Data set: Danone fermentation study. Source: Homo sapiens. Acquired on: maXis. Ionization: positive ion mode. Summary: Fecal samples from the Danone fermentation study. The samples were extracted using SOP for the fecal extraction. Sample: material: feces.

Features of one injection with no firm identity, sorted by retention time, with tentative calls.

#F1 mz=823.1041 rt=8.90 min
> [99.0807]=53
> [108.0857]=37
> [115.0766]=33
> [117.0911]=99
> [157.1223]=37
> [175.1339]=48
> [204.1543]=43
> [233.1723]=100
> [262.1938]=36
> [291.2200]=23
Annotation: Small ions: 157.1223 C9H17O2+, 117.0911 C6H13O2+, 99.0807 C6H11O+. No formula scored well. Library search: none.

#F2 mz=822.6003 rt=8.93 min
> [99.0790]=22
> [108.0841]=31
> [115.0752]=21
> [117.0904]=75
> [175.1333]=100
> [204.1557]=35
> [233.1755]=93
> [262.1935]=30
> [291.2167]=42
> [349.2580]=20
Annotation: Small ions: 115.0752 C6H11O2+. No formula scored well. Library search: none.

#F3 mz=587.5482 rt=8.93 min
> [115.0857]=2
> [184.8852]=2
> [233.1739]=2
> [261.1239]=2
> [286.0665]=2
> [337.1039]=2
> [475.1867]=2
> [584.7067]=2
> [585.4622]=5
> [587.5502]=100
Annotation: Ion formula probably C36H72N2NaO2+. This ion alone may not settle the call.

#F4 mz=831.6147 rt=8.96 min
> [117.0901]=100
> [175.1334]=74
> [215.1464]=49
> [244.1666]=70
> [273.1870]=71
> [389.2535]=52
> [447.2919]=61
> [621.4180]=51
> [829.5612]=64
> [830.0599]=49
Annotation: No formula scored well. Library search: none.

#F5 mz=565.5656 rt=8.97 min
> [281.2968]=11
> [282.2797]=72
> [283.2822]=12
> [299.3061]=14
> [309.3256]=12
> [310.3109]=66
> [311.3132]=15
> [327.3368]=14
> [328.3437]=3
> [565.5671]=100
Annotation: Assigned ions: 327.3368 C20H43N2O+, 310.3109 C20H40NO+, 282.2797 C18H36NO+. Likely N-[2-(hexadecanoylamino)ethyl]octadecanamide, CCCCCCCCCCCCCCCCCC(=O)NCCNC(=O)CCCCCCCCCCCCCCC or a close isomer (C36H72N2O2, [M+H]+).
Ranked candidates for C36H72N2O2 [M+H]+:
- N-[2-(hexadecanoylamino)ethyl]octadecanamide, CCCCCCCCCCCCCCCCCC(=O)NCCNC(=O)CCCCCCCCCCCCCCC, p=72%
- other, p=28%

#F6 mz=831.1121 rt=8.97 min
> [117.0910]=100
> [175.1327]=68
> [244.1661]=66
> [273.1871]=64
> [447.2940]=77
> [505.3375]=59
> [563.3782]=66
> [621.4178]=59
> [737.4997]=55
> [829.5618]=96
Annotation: Small ions: 117.0910 C6H13O2+. No formula scored well. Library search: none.

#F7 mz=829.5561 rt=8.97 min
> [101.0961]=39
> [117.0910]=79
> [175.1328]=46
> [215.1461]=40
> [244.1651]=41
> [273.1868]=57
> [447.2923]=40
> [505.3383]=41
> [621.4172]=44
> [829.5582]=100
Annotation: Small ions: 117.0910 C6H13O2+, 101.0961 C6H13O+. No formula scored well. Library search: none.

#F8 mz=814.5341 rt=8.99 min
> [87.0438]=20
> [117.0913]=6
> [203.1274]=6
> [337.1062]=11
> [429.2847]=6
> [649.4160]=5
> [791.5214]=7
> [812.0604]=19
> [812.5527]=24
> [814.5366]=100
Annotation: Small ions: 117.0913 C6H13O2+, 87.0438 C4H7O2+. No formula scored well. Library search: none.
